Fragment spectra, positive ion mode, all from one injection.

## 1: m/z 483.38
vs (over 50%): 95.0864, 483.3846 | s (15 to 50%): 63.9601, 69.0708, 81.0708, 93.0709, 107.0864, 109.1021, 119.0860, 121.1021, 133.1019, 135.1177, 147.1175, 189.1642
Small ions: 119.0860 C9H11+, 109.1021 C8H13+, 107.0864 C8H11+, 95.0864 C7H11+, 93.0709 C7H9+, 81.0708 C6H9+, 69.0708 C5H9+. Elutes at 445 s.

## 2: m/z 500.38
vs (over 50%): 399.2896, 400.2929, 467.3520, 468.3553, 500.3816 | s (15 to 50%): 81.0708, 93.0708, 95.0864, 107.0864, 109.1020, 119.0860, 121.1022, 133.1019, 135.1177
Tentative composition C32H51O4+. The selected precursor is its M+1 isotope peak. Estimated probability 0.69. Elutes at 445 s.

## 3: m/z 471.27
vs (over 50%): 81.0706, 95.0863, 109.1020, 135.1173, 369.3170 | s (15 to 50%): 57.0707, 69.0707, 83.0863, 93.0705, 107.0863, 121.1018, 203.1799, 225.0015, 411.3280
Small ions: 109.1020 C8H13+, 107.0863 C8H11+, 95.0863 C7H11+, 93.0705 C7H9+, 83.0863 C6H11+, 81.0706 C6H9+, 69.0707 C5H9+, 57.0707 C4H9+. Elutes at 446 s.

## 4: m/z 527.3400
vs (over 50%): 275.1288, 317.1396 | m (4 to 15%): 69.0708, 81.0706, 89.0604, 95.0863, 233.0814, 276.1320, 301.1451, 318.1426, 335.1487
Small ions: 89.0604 C4H9O2+, 81.0706 C6H9+, 69.0708 C5H9+. Elutes at 446 s.

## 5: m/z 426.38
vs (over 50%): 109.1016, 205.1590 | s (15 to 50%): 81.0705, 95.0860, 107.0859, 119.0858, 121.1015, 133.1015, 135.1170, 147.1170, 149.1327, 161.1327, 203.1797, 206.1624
Small ions: 161.1327 C12H17+, 149.1327 C11H17+, 119.0858 C9H11+, 109.1016 C8H13+, 107.0859 C8H11+, 95.0860 C7H11+, 81.0705 C6H9+. Elutes at 447 s.

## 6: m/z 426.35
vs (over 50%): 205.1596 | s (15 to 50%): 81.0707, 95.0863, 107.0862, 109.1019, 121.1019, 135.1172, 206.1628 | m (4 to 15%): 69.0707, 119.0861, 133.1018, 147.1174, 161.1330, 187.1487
Small ions: 161.1330 C12H17+, 119.0861 C9H11+, 109.1019 C8H13+, 107.0862 C8H11+, 95.0863 C7H11+, 81.0707 C6H9+, 69.0707 C5H9+. Elutes at 448 s.

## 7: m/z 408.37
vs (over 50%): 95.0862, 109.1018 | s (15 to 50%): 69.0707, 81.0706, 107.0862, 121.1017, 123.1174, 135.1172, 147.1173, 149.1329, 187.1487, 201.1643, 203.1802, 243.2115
Tentative composition C30H47+. The selected precursor is its M+1 isotope peak. Estimated probability 0.73. Elutes at 448 s.

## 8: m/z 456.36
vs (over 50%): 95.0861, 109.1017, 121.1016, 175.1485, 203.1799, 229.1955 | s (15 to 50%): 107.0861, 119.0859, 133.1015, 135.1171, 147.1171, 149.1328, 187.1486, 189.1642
Small ions: 149.1328 C11H17+, 119.0859 C9H11+, 109.1017 C8H13+, 107.0861 C8H11+, 95.0861 C7H11+. Elutes at 449 s.

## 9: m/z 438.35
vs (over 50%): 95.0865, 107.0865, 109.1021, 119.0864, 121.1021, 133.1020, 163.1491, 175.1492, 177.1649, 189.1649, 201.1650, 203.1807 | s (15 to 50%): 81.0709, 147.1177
Small ions: 163.1491 C12H19+, 119.0864 C9H11+, 109.1021 C8H13+, 107.0865 C8H11+, 95.0865 C7H11+, 81.0709 C6H9+. Elutes at 449 s.

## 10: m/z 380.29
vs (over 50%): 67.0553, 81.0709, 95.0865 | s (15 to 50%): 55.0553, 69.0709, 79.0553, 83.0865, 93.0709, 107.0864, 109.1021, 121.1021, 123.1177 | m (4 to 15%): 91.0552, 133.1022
Tentative composition C23H39O4+. The selected precursor is its M+1 isotope peak. Estimated probability 0.56. Elutes at 450 s.

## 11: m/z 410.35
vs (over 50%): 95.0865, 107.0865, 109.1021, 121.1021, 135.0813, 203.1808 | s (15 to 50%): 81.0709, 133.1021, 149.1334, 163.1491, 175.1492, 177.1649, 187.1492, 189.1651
Tentative composition C29H45O+. The selected precursor is its M+1 isotope peak. Estimated probability 0.86. Elutes at 450 s.

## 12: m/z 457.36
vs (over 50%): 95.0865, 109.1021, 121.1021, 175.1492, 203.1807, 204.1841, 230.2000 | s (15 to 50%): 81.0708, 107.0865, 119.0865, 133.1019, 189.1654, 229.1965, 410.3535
Small ions: 119.0865 C9H11+, 109.1021 C8H13+, 107.0865 C8H11+, 95.0865 C7H11+, 81.0708 C6H9+. Elutes at 450 s.

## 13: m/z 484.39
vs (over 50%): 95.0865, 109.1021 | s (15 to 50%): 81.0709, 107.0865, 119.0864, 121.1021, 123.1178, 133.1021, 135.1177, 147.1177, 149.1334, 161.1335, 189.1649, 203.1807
Small ions: 161.1335 C12H17+, 149.1334 C11H17+, 119.0864 C9H11+, 109.1021 C8H13+, 107.0865 C8H11+, 95.0865 C7H11+, 81.0709 C6H9+. Elutes at 450 s.

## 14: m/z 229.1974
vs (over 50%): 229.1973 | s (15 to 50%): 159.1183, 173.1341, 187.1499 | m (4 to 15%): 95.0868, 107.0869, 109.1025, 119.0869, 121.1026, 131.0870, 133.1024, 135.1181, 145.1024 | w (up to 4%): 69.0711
Not annotated. Elutes at 450 s.

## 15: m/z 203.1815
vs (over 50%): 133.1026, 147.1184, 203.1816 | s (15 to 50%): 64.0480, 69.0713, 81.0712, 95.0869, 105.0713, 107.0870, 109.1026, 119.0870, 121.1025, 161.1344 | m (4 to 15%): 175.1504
Not annotated. Elutes at 451 s.

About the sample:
Source: Euphorbiaceae
Mass spectrometer: Q-Exactive Plus
Preparation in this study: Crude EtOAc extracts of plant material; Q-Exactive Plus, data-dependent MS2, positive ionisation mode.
Method: Q-Exactive Plus, ddMS2, positive mode
Setting: New Caledonia
Extract: ethyl acetate
Material: plant crude extract
Title: New Caledonian Euphorbiaceae part1
